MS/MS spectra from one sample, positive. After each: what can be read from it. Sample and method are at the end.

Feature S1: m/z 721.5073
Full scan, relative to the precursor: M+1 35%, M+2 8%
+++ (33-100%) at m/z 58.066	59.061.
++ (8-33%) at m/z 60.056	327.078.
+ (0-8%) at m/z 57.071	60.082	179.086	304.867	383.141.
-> Tentative composition C44H70N2O4P+. This ion alone may not settle the call. Confidence 0.76. RT 15.7 min. Energy setting: 55.
Assigned peaks: 58.066 C3H8N+ | 59.061 C2H7N2+ | 60.082 C3H10N+

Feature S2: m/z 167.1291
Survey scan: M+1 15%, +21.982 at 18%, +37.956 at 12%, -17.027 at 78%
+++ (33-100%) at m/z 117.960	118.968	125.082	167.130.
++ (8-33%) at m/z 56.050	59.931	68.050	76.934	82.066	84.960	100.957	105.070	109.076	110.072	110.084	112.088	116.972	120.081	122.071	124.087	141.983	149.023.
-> Tentative composition C8H15N4+. RT 15.7 min. Energy setting: 55.

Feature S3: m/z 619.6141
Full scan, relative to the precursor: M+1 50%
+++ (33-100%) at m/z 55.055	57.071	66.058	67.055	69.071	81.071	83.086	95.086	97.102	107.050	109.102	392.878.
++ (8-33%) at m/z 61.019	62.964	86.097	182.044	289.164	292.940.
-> Tentative composition C40H79N2O2+. Confidence 0.51. RT 15.7 min. Energy setting: 55.
Assigned peaks: 55.055 C4H7+ | 57.071 C4H9+ | 67.055 C5H7+ | 69.071 C5H9+ | 81.071 C6H9+ | 83.086 C6H11+ | 86.097 C5H12N+ | 95.086 C7H11+ | 97.102 C7H13+ | 107.050 C7H7O+ | 109.102 C8H13+

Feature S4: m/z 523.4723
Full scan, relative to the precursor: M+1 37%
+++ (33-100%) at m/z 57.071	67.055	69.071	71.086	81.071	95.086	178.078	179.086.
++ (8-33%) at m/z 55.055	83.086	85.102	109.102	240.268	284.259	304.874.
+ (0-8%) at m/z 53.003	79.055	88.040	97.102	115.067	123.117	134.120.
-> By mass alone: 109.102 C8H13+, 97.102 C7H13+, 95.086 C7H11+, 88.040 C3H6NO2+, 85.102 C6H13+, 83.086 C6H11+, 81.071 C6H9+, 69.071 C5H9+. Formula: undetermined. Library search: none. RT 15.7 min. Energy setting: 55.

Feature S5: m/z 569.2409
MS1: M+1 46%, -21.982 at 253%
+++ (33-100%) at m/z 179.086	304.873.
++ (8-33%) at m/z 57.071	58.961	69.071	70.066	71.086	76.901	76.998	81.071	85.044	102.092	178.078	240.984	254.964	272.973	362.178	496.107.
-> Ion C35H34N2NaO4+, likely [M+Na]+ of C35H34N2O4; structure open. This ion alone may not settle the call. Confidence 0.81. RT 15.7 min. Energy setting: 55.
Assigned peaks: 57.071 C4H9+ | 69.071 C5H9+ | 70.066 C4H8N+ | 71.086 C5H11+ | 81.071 C6H9+ | 102.092 C5H12NO+ | 178.078 C14H10+• | 179.086 C14H11+ | 362.178 C26H22N2+•

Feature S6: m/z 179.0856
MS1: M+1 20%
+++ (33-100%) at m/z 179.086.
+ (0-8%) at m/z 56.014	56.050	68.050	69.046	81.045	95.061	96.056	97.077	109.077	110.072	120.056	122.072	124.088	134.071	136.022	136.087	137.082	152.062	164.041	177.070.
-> Ion formula C14H11+; adduct and structure open. This scan alone may not settle the call. RT 15.7 min. Energy setting: 55.

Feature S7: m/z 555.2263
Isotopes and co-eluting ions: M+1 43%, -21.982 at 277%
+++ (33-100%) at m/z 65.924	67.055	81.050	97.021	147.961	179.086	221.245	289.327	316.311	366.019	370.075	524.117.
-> Ion formula C34H32N2NaO4+; adduct and structure open. This ion alone may not settle the call. Much of the strong signal is not assigned to this ion. RT 15.7 min. Energy setting: 55.

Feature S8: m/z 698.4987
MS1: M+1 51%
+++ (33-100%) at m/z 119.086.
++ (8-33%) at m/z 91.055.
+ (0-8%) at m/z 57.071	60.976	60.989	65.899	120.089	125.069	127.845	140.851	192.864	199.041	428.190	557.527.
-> By mass alone: 119.086 C9H11+, 91.055 C7H7+. Formula: undetermined. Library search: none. RT 15.8 min. Energy setting: 55.

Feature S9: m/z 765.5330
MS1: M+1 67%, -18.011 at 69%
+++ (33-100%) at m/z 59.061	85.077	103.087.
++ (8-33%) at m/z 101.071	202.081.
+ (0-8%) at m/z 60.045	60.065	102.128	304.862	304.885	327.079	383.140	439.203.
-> By mass alone: 103.087 C4H11N2O+, 102.128 C6H16N+, 101.071 C4H9N2O+, 85.077 C4H9N2+. Formula: undetermined. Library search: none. RT 15.8 min. Energy setting: 55.

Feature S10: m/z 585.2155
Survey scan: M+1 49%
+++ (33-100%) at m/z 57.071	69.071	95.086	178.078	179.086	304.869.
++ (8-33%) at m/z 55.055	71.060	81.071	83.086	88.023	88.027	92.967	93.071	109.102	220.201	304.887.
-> Ion C35H34KN2O4+, likely [M+K]+ of C35H34N2O4; structure open. This ion alone may not settle the call. Confidence 0.80. RT 15.8 min. Energy setting: 55.
Assigned peaks: 55.055 C4H7+ | 57.071 C4H9+ | 69.071 C5H9+ | 71.060 C3H7N2+ | 81.071 C6H9+ | 83.086 C6H11+ | 93.071 C7H9+ | 95.086 C7H11+ | 109.102 C8H13+ | 178.078 C14H10+• | 179.086 C14H11+

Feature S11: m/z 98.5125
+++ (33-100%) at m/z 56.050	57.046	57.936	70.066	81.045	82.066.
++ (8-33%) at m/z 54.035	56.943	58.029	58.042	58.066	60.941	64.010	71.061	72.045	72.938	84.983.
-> Formula: undetermined. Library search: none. RT 15.8 min. Energy setting: 55.

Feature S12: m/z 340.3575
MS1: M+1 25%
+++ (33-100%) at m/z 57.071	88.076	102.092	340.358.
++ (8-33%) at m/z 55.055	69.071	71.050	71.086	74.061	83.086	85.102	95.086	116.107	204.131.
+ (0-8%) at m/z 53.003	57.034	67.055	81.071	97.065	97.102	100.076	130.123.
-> Ion C22H46NO+, likely [M+H]+ of C22H45NO; structure open. Class: Fatty Acyls. Confidence 0.97. RT 15.8 min. Energy setting: 55.
Possible structures for C22H45NO [M+H]+ (probability): Docosanamide, CCCCCCCCCCCCCCCCCCCCCC(N)=O 0.30 | other 0.70
Assigned peaks: 55.055 C4H7+ | 57.034 C3H5O+ | 57.071 C4H9+ | 67.055 C5H7+ | 69.071 C5H9+ | 71.050 C4H7O+ | 71.086 C5H11+ | 74.061 C3H8NO+ | 81.071 C6H9+ | 83.086 C6H11+ | 85.102 C6H13+ | 88.076 C4H10NO+ | 95.086 C7H11+ | 97.065 C6H9O+ | 97.102 C7H13+ | 100.076 C5H10NO+ | 102.092 C5H12NO+ | 116.107 C6H14NO+ | 130.123 C7H16NO+ | 340.358 precursor

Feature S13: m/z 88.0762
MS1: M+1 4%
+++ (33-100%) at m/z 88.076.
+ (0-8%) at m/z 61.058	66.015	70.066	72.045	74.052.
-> Mass differences fit H2O to 70.066. By mass alone: 72.045 C3H6NO+. Formula: undetermined. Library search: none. RT 15.8 min. Energy setting: 55.

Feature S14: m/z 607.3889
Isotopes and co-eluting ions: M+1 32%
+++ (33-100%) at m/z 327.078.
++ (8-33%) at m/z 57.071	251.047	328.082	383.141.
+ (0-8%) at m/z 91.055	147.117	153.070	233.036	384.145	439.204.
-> Ion C38H56O4P+, likely [M+H]+ of C38H55O4P; structure open. Confidence 0.80. RT 15.8 min. Energy setting: 55.
Possible structures for C38H55O4P [M+H]+ (probability): CC(C)(C)c1ccc(OP(=O)(Oc2ccc(C(C)(C)C)cc2C(C)(C)C)Oc2ccc(C(C)(C)C)cc2C(C)(C)C)cc1 (in silico) 0.19 | other 0.81
Assigned peaks: 57.071 C4H9+ | 91.055 C7H7+ | 153.070 C12H9+ | 233.036 C12H10O3P+ | 251.047 C12H12O4P+ | 327.078 C18H16O4P+ | 383.141 C22H24O4P+ | 439.204 C26H32O4P+ (C12H24 lost)

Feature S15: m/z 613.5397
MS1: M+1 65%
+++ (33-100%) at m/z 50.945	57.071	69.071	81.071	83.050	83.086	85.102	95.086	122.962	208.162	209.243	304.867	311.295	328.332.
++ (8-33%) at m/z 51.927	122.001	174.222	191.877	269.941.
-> Tentative composition C37H73O6+. Confidence 0.51. RT 15.8 min. Energy setting: 55.
Possible structures for C37H72O6 [M+H]+ (probability): CCCCCCCCCCCCCCCC(=O)OCC(CO)(CO)COC(=O)CCCCCCCCCCCCCCC 0.16 | CCCCCCCCCCCCCCCC(=O)OC(CCCCCCCCC)CCCCCCCC(=O)OCC(O)CO 0.04 | (2-heptadecanoyloxy-3-hydroperoxypropyl) heptadecanoate, CCCCCCCCCCCCCCCCC(=O)OCC(COO)OC(=O)CCCCCCCCCCCCCCCC 0.03 | CCCCCCCCCCCCCCCC(=O)OCC(COCCO)OC(=O)CCCCCCCCCCCCCCC 0.03 | CCCCCCCCCCCCCCCC(=O)OC(CCCCCCCCCCC)CCCCCC(=O)OCC(O)CO 0.03 | other 0.71
Assigned peaks: 57.071 C4H9+ | 69.071 C5H9+ | 81.071 C6H9+ | 83.050 C5H7O+ | 83.086 C6H11+ | 85.102 C6H13+ | 95.086 C7H11+

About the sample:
Organism or sample type: Bacteroides thetaiotaomicron
MS platform: Thermo Q-Exactive HF
This injection: time: 24 h; material: microbial cells; strain: ATCC 29148; method: Fmoc-derivatization-LC-HRMS; treatment: 13C-labelled inulin tracer; sample source: Bacteroides thetaiotaomicron cells
Project: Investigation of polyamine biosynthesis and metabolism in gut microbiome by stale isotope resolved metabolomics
